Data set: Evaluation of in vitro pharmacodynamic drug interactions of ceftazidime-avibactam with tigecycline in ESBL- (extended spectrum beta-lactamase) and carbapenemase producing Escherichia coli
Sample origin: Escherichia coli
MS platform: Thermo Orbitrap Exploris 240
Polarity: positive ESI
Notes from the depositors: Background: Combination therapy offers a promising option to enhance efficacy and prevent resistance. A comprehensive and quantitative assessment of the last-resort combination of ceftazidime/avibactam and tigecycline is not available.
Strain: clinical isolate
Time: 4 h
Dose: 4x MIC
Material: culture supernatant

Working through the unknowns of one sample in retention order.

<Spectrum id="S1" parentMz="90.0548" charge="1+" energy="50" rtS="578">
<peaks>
<Peak mz="44.0494" intensity="100" ion="C2H6N+ loss of CH2O2"/>
<Peak mz="90.0548" intensity="6" ion="C3H8NO2+ (precursor)"/>
</peaks>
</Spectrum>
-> [M+H]+ of C3H7NO2; best candidate, uncertain: Alanine, CC(N)C(=O)O. Class: Carboxylic acids and derivatives.
Candidates for C3H7NO2 [M+H]+, with the chance of each: Alanine, CC(N)C(=O)O, p=0.51; Sarcosine, CNCC(=O)O, p=0.13; none of these, p=0.36

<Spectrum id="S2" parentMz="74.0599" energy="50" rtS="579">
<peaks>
<Peak mz="74.0599" intensity="100" ion="C3H8NO+ (precursor)"/>
<Peak mz="56.0494" intensity="93" ion="C3H6N+ loss of H2O"/>
<Peak mz="57.0335" intensity="42" ion="C3H5O+ loss of NH3"/>
<Peak mz="46.0652" intensity="8" ion="C2H8N+ loss of CO"/>
</peaks>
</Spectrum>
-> C3H8NO+; most likely C3H7NO as [M+H]+. No structure assigned.
Candidates for C3H7NO [M+H]+, with the chance of each: Aminoacetone, CC(=O)CN, p=0.39; Propanamide, CCC(N)=O, p=0.09; 2-aminoprop-2-en-1-ol, C=C(N)CO, p=0.03; none of these, p=0.49

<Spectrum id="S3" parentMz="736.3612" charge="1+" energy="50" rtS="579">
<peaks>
<Peak mz="127.0865" intensity="100" ion="C6H11N2O+"/>
<Peak mz="155.0815" intensity="44" ion="C7H11N2O2+"/>
<Peak mz="171.0764" intensity="25" ion="C7H11N2O3+"/>
<Peak mz="187.1079" intensity="22" ion="C8H15N2O3+"/>
<Peak mz="86.0599" intensity="19" ion="C4H8NO+"/>
<Peak mz="396.1886" intensity="19"/>
<Peak mz="582.2888" intensity="18" ion="C25H40N7O9+"/>
<Peak mz="412.2196" intensity="18"/>
<Peak mz="679.3415" intensity="16" ion="C30H47N8O10+ loss of C2H3NO"/>
<Peak mz="268.1300" intensity="16" ion="C13H14N7+"/>
<Peak mz="493.2415" intensity="15"/>
<Peak mz="550.2650" intensity="13"/>
<Peak mz="244.1300" intensity="13"/>
<Peak mz="143.0819" intensity="11" ion="C6H11N2O2+"/>
<Peak mz="325.1524" intensity="11" ion="C15H17N8O+"/>
<Peak mz="183.0762" intensity="8" ion="C8H11N2O3+"/>
<Peak mz="736.3565" intensity="8" ion="C32H50N9O11+ (precursor)"/>
<Peak mz="339.1666" intensity="7"/>
</peaks>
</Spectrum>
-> C32H50N9O11+; most likely C32H49N9O11 as [M+H]+. No structure assigned.
Candidates for C32H49N9O11 [M+H]+, with the chance of each: CC(NC(=O)C1CCCN1C(=O)CNC(=O)C(C)NC(=O)C1CCCN1C(=O)CNC(=O)C1CC(O)CN1C(=O)C1CCCN1C(=O)CN)C(=O)O (in silico), p=0.16; none of these, p=0.84

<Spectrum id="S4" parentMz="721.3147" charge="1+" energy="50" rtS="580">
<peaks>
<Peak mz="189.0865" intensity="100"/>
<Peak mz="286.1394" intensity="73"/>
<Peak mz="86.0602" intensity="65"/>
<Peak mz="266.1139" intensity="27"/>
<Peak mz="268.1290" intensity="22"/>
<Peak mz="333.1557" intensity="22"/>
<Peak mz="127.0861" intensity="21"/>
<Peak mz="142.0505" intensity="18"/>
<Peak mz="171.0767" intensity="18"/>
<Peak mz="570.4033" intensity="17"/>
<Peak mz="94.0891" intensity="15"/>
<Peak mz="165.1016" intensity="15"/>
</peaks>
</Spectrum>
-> By mass alone: 171.0767 C7H11N2O3+, 127.0861 C6H11N2O+, 86.0602 C4H8NO+.

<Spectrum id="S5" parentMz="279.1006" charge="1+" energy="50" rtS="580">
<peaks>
<Peak mz="56.0494" intensity="100" ion="C3H6N+"/>
<Peak mz="104.0528" intensity="73" ion="C4H10NS+"/>
<Peak mz="61.0105" intensity="69" ion="C2H5S+"/>
<Peak mz="84.0443" intensity="19" ion="C4H6NO+"/>
<Peak mz="148.0603" intensity="16" ion="C5H10NO4+"/>
<Peak mz="130.0496" intensity="9" ion="C5H8NO3+"/>
<Peak mz="102.0548" intensity="6" ion="C4H8NO2+"/>
<Peak mz="74.0599" intensity="5" ion="C3H8NO+"/>
<Peak mz="231.0974" intensity="3"/>
</peaks>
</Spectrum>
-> Tentatively Met-Glu, CSCCC(N)C(=O)NC(CCC(=O)O)C(=O)O or a related isomer (C10H18N2O5S, [M+H]+). Class: Carboxylic acids and derivatives.
Candidates for C10H18N2O5S [M+H]+, with the chance of each: Met-Glu, CSCCC(N)C(=O)NC(CCC(=O)O)C(=O)O, p=0.61; none of these, p=0.39

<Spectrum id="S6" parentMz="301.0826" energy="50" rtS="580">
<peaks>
<Peak mz="70.0651" intensity="100" ion="C4H8N+"/>
<Peak mz="301.0843" intensity="44" ion="C10H18N2NaO5S+ (precursor)"/>
<Peak mz="152.0306" intensity="23"/>
<Peak mz="122.0562" intensity="17"/>
<Peak mz="155.0815" intensity="16" ion="C7H11N2O2+"/>
<Peak mz="119.0278" intensity="15" ion="C3H7N2OS+"/>
</peaks>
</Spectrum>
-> C10H18N2NaO5S+; most likely C10H18N2O5S as [M+Na]+. No structure assigned. Class: Carboxylic acids and derivatives. This scan alone may not settle the call.
Candidates for C10H18N2O5S [M+Na]+, with the chance of each: Met-Glu, CSCCC(N)C(=O)NC(CCC(=O)O)C(=O)O, p=0.11; none of these, p=0.89

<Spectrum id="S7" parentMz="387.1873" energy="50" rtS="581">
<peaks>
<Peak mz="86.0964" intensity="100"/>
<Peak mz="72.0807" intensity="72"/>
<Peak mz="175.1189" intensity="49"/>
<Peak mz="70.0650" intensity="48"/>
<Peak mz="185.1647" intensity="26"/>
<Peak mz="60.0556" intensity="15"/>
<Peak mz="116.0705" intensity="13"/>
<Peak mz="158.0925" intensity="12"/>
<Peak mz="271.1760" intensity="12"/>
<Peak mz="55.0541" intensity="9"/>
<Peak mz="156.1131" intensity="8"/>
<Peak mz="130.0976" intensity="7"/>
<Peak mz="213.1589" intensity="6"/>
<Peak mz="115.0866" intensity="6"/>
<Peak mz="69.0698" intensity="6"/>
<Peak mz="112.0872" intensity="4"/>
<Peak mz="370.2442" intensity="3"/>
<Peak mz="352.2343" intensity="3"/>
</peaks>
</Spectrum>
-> Candidate ion formulas, none certain: C16H27N4O7+ (score 0.58, explains 90%). If right, neutral C16H26N4O7, [M+H]+. Under C16H27N4O7+: fragments: 271.1760 C12H23N4O3+, 213.1589 C11H21N2O2+, 185.1647 C10H21N2O+, 175.1189 C6H15N4O2+, 158.0925 C6H12N3O2+, 156.1131 C7H14N3O+, 130.0976 C5H12N3O+, 116.0705 C5H10NO2+, 115.0866 C5H11N2O+, 112.0872 C5H10N3+, 86.0964 C5H12N+, 72.0807 C4H10N+, 70.0650 C4H8N+, 69.0698 C5H9+, 55.0541 C4H7+. The spectrum may be mixed.

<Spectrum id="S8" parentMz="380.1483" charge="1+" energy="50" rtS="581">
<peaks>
<Peak mz="157.0970" intensity="100" ion="C7H13N2O2+"/>
<Peak mz="56.0496" intensity="73" ion="C3H6N+"/>
<Peak mz="74.0599" intensity="72" ion="C3H8NO+"/>
<Peak mz="104.0530" intensity="38" ion="C4H10NS+"/>
<Peak mz="84.0445" intensity="33" ion="C4H6NO+"/>
<Peak mz="205.1003" intensity="26" ion="C8H17N2O2S+"/>
<Peak mz="70.0654" intensity="25" ion="C4H8N+"/>
<Peak mz="101.0710" intensity="20" ion="C4H9N2O+"/>
<Peak mz="141.9879" intensity="19" ion="C3N3O4+"/>
<Peak mz="293.9767" intensity="18"/>
</peaks>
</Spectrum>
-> Tentatively Thr-Met-Glu, CSCCC(NC(=O)C(N)C(C)O)C(=O)NC(CCC(=O)O)C(=O)O or a related isomer (C14H25N3O7S, [M+H]+).
Candidates for C14H25N3O7S [M+H]+, with the chance of each: Thr-Met-Glu, CSCCC(NC(=O)C(N)C(C)O)C(=O)NC(CCC(=O)O)C(=O)O, p=0.61; none of these, p=0.39

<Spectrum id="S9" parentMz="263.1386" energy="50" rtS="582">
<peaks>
<Peak mz="70.0650" intensity="100" ion="C4H8N+"/>
<Peak mz="166.0532" intensity="13" ion="C11H6N2+•"/>
<Peak mz="199.1078" intensity="11" ion="C9H15N2O3+ loss of C5H4"/>
<Peak mz="130.0497" intensity="8" ion="C5H8NO3+"/>
<Peak mz="74.0236" intensity="6" ion="C2H4NO2+"/>
<Peak mz="84.0443" intensity="5" ion="C4H6NO+"/>
<Peak mz="56.0494" intensity="4"/>
<Peak mz="75.0262" intensity="3"/>
<Peak mz="172.0840" intensity="2"/>
</peaks>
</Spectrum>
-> Best ion formula, uncertain: C14H19N2O3+. Possibly formed in the source. The spectrum may be mixed.

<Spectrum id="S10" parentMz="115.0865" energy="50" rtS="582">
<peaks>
<Peak mz="70.0650" intensity="100" ion="C4H8N+ loss of CH3NO"/>
<Peak mz="115.0870" intensity="6" ion="C5H11N2O+ (precursor)"/>
<Peak mz="54.6908" intensity="2"/>
<Peak mz="97.0760" intensity="2"/>
<Peak mz="102.3324" intensity="2"/>
<Peak mz="46.3586" intensity="2"/>
<Peak mz="44.3502" intensity="2"/>
</peaks>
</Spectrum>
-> The ion is C5H11N2O+. Class: Carboxylic acids and derivatives. Possibly formed in the source.

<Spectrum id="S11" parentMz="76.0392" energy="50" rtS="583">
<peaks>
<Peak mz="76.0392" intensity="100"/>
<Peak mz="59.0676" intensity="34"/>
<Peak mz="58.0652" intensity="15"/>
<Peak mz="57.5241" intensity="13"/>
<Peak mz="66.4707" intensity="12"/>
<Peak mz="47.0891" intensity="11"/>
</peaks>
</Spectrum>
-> Best ion formula, uncertain: C2H6NO2+. Possibly formed in the source.

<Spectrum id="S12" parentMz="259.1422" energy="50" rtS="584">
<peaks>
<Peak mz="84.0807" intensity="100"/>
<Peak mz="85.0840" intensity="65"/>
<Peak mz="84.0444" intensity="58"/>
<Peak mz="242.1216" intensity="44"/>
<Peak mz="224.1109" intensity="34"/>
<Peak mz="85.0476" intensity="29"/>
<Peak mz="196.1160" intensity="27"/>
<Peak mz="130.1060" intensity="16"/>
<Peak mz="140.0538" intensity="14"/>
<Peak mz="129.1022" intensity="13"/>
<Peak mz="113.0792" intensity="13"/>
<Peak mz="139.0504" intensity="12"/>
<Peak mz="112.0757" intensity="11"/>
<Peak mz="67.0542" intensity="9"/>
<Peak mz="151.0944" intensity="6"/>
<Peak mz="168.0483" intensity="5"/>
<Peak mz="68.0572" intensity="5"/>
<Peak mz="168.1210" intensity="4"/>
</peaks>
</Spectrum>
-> By mass alone: 139.0504 C6H7N2O2+, 129.1022 C6H13N2O+, 112.0757 C6H10NO+, 84.0807 C5H10N+, 84.0444 C4H6NO+, 67.0542 C5H7+. Commonly read as 84.0807 (lysine or pipecolate immonium), 84.0444 (glutamate or glutamine fragment), though other structures fit. The spectrum may be mixed.

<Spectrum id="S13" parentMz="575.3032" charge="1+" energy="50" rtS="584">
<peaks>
<Peak mz="258.1456" intensity="100"/>
<Peak mz="84.0811" intensity="97" ion="C5H10N+"/>
<Peak mz="70.0652" intensity="49" ion="C4H8N+"/>
<Peak mz="241.1183" intensity="48" ion="C11H17N2O4+"/>
<Peak mz="94.8800" intensity="32"/>
<Peak mz="72.0811" intensity="29" ion="C4H10N+"/>
<Peak mz="270.7905" intensity="27"/>
</peaks>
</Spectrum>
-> Best ion formula, uncertain: C24H43N6O10+.

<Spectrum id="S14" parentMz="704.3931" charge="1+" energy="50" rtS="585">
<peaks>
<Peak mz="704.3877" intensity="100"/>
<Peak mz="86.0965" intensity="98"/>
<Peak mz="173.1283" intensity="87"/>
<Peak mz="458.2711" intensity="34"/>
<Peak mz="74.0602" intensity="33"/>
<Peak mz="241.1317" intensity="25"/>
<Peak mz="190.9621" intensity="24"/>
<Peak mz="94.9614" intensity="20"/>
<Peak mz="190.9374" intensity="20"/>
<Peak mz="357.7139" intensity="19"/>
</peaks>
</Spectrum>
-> By mass alone: 173.1283 C8H17N2O2+, 86.0965 C5H12N+, 74.0602 C3H8NO+. Commonly read as 86.0965 (leucine or isoleucine immonium), though other structures fit.

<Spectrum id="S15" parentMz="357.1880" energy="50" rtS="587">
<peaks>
<Peak mz="70.0650" intensity="100" ion="C4H8N+"/>
<Peak mz="183.1491" intensity="18" ion="C10H19N2O+"/>
<Peak mz="84.0807" intensity="16" ion="C5H10N+"/>
<Peak mz="86.0964" intensity="12" ion="C5H12N+"/>
<Peak mz="147.1128" intensity="10" ion="C6H15N2O2+"/>
<Peak mz="130.0863" intensity="8" ion="C6H12NO2+"/>
<Peak mz="129.1021" intensity="7" ion="C6H13N2O+"/>
<Peak mz="116.0705" intensity="7" ion="C5H10NO2+"/>
<Peak mz="357.1881" intensity="6" ion="C14H25N6O5+ (precursor)"/>
<Peak mz="158.0924" intensity="6" ion="C6H12N3O2+"/>
<Peak mz="155.0813" intensity="4"/>
<Peak mz="84.0443" intensity="3"/>
<Peak mz="260.1974" intensity="3"/>
<Peak mz="175.1187" intensity="3"/>
<Peak mz="244.1656" intensity="3"/>
<Peak mz="60.0556" intensity="2"/>
<Peak mz="112.0868" intensity="2"/>
</peaks>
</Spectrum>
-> Best ion formula, uncertain: C14H25N6O5+. The spectrum may be mixed.
Candidates for C14H24N6O5 [M+H]+, with the chance of each: PyroGlu-Ala-Arg, CC(NC(=O)C1CCC(=O)N1)C(=O)NC(CCCN=C(N)N)C(=O)O, p=0.25; none of these, p=0.75
